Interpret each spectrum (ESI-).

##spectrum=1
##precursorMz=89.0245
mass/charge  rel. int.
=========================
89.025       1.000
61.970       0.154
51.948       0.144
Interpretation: Ion formula probably C3H5O3-. This scan alone may not settle the call. RT = 7.0 min Collision energy 57.

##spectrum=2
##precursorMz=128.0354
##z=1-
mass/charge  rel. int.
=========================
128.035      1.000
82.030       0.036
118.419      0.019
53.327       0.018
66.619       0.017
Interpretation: Composition C5H6NO3-; not identified further. This scan alone may not settle the call. RT = 6.8 min Collision energy 57.

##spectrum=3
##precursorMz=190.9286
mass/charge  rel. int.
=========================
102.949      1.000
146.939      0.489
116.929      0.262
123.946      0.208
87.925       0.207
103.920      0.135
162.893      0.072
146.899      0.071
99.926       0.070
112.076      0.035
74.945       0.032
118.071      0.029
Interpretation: Likely inorganic or metal-containing ion. Confidence 0.80. RT = 7.3 min Collision energy 57.

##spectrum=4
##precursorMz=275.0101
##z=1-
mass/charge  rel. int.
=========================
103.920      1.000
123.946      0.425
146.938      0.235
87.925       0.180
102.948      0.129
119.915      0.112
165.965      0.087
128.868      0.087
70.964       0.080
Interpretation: Likely inorganic or metal-containing ion. Confidence 0.80. RT = 7.2 min Collision energy 57.

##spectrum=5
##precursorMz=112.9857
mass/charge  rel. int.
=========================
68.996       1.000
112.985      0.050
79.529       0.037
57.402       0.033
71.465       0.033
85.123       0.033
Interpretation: [M-H]- of C2HF3O2; best candidate, uncertain: Trifluoroacetic acid, O=C(O)C(F)(F)F. Class: Carboxylic acids and derivatives. This scan alone may not settle the call. Confidence 0.59. RT = 6.8 min Collision energy 57.
Chance of each structure for C2HF3O2 [M-H]-: Trifluoroacetic acid, O=C(O)C(F)(F)F 59% | 2,2-difluoro-2-hydroxyacetyl fluoride, O=C(F)C(O)(F)F 6% | 3,3,4-trifluorodioxetane, FC1OOC1(F)F 4% | other 31%
Assigned peaks: m/z 112.985 precursor | m/z 68.996 CF3- (CO2 lost)

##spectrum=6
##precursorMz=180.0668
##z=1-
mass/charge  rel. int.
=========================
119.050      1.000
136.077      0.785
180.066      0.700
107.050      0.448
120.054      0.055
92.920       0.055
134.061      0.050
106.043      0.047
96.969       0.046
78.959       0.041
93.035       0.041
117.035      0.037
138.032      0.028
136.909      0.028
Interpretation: Ion formula probably C9H10NO3-. This spectrum alone may not be enough to confirm it. Confidence 0.73. RT = 7.1 min Collision energy 57.
Assigned peaks: m/z 180.066 precursor | m/z 136.077 C8H10NO- (CO2 lost) | m/z 134.061 C8H8NO- (CH2O2 lost) | m/z 119.050 C8H7O- (CH3NO2 lost) | m/z 107.050 C7H7O- (C2H3NO2 lost) | m/z 93.035 C6H5O- (C3H5NO2 lost)

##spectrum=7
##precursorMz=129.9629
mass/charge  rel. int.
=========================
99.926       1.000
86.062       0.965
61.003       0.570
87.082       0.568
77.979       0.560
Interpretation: Likely inorganic or metal-containing ion. This scan alone may not settle the call. Confidence 0.78. RT = 6.9 min Collision energy 57.

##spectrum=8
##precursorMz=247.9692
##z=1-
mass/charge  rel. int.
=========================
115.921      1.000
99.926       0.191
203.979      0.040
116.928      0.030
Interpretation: Likely inorganic or metal-containing ion. Confidence 0.80. RT = 7.4 min Collision energy 57.

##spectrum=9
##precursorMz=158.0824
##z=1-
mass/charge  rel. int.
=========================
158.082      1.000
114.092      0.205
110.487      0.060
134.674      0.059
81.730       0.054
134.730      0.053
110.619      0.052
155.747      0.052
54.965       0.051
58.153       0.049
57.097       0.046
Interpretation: Composition C7H12NO3-; not identified further. This scan alone may not settle the call. RT = 6.9 min Collision energy 57.

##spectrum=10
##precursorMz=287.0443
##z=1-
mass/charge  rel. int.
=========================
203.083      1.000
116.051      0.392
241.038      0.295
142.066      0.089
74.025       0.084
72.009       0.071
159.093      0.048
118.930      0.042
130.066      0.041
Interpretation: Candidate ion formulas, none certain: C11H12ClN2O5-, score 0.51. Under C11H12ClN2O5-: assigned ions: 241.038 C10H10ClN2O3-, 142.066 C10H8N-, 130.066 C9H8N-, 116.051 C8H6N-, 74.025 C2H4NO2-, 72.009 C2H2NO2-. Neutral losses: CH2O2 to 241.038. RT = 6.8 min Collision energy 57.

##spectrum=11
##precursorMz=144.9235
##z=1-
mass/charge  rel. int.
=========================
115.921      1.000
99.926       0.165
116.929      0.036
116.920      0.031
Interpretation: Likely inorganic or metal-containing ion. Confidence 0.80. RT = 7.3 min Collision energy 57.

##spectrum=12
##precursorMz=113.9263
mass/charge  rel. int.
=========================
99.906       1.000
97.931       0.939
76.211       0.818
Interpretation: Likely inorganic or metal-containing ion. This scan alone may not settle the call. Confidence 0.78. RT = 7.0 min Collision energy 57.

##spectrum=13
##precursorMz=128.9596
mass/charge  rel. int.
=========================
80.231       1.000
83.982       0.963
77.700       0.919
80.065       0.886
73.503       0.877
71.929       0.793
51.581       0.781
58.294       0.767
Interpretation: Likely inorganic or metal-containing ion. This scan alone may not settle the call. Confidence 0.78. RT = 6.9 min Collision energy 57.

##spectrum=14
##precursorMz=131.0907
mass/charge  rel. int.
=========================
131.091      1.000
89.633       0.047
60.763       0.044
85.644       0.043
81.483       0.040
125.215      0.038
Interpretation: Composition C6H12NO2-; not identified further. The selected precursor is its M+1 isotope peak. The spectrum may be mixed. RT = 6.9 min Collision energy 57.

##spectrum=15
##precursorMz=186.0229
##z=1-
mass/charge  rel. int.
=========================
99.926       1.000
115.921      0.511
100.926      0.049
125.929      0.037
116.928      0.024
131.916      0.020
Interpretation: Likely inorganic or metal-containing ion. Confidence 0.80. RT = 7.1 min Collision energy 57.

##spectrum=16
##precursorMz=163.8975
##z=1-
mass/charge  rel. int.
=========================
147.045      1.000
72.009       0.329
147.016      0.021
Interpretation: Likely inorganic or metal-containing ion. This scan alone may not settle the call. Confidence 0.78. The spectrum may be mixed. RT = 6.8 min Collision energy 57.

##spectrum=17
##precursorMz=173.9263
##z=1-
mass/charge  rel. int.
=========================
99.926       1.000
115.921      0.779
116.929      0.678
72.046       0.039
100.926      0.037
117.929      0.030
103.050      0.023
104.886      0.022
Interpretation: Likely metal adduct ion. Confidence 0.86. RT = 6.8 min Collision energy 57.

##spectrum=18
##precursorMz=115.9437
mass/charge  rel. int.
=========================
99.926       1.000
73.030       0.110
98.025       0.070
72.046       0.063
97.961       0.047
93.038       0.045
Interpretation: No confident match or formula. The spectrum may be mixed. RT = 7.3 min Collision energy 57.

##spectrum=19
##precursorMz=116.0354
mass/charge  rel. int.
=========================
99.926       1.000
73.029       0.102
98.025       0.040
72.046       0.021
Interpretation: Composition C4H6NO3-; not identified further. Much of the strong signal is not assigned to this ion. The spectrum may be mixed. RT = 7.4 min Collision energy 57.

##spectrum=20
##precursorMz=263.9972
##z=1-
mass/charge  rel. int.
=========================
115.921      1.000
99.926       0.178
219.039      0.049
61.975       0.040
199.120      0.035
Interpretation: Likely inorganic or metal-containing ion. Confidence 0.65. RT = 6.8 min Collision energy 57.

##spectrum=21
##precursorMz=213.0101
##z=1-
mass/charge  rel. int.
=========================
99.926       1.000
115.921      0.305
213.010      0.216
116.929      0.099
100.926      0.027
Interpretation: Likely inorganic or metal-containing ion. Confidence 0.80. RT = 7.1 min Collision energy 57.

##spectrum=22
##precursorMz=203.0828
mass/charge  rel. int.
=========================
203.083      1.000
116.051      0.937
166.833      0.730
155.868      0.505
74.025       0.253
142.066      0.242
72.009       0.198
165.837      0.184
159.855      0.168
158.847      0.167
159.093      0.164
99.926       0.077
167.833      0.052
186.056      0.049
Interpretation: [M-H]- of C11H12N2O2, probably Tryptophan, NC(Cc1c[nH]c2ccccc12)C(=O)O. Class: Indoles and derivatives. Confidence 0.79. The spectrum may be mixed. RT = 6.8 min Collision energy 57.
Chance of each structure for C11H12N2O2 [M-H]-: Tryptophan, NC(Cc1c[nH]c2ccccc12)C(=O)O 79% | other 21%
Assigned peaks: m/z 203.083 precursor | m/z 186.056 C11H8NO2- (NH3 lost) | m/z 159.093 C10H11N2- (CO2 lost) | m/z 142.066 C10H8N- (CH3NO2 lost) | m/z 116.051 C8H6N- (*c1c[nH]c2ccccc12) | m/z 74.025 C2H4NO2- glycinate | m/z 72.009 C2H2NO2-

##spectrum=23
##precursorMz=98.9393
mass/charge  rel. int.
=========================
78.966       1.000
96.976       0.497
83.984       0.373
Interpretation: Likely inorganic or metal-containing ion. Confidence 0.80. RT = 7.2 min Collision energy 57.

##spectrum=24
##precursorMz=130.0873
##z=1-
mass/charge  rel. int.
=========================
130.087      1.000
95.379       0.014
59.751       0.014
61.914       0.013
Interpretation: Ion formula probably C6H12NO2-. This scan alone may not settle the call. RT = 7.0 min Collision energy 57.

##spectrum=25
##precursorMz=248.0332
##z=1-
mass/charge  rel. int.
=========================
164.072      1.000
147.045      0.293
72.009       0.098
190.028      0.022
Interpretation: Candidate ion formulas, none certain: C9H11ClNO5-, score 0.17. RT = 6.8 min Collision energy 57.

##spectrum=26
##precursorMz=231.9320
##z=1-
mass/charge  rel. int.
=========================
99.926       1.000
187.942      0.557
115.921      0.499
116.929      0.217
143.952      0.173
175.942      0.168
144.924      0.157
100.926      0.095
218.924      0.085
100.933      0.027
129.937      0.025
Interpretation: Likely inorganic or metal-containing ion. Confidence 0.80. RT = 7.3 min Collision energy 57.

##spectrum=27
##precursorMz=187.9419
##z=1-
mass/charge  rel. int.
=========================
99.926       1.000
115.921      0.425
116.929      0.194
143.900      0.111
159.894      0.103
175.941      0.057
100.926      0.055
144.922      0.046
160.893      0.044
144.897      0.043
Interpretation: Likely inorganic or metal-containing ion. Confidence 0.80. RT = 7.4 min Collision energy 57.

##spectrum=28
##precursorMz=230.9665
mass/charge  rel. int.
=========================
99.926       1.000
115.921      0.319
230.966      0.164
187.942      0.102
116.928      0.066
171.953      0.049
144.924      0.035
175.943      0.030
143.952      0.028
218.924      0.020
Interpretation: Likely inorganic or metal-containing ion. Confidence 0.80. RT = 7.4 min Collision energy 57.

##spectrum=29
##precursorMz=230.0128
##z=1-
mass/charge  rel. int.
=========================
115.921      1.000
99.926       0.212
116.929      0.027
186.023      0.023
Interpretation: Likely inorganic or metal-containing ion. Confidence 0.80. RT = 7.1 min Collision energy 57.

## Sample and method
Organism listed for the study: Eggerthella lenta
Instrument: Thermo Q Exactive HF hybrid Orbitrap
Run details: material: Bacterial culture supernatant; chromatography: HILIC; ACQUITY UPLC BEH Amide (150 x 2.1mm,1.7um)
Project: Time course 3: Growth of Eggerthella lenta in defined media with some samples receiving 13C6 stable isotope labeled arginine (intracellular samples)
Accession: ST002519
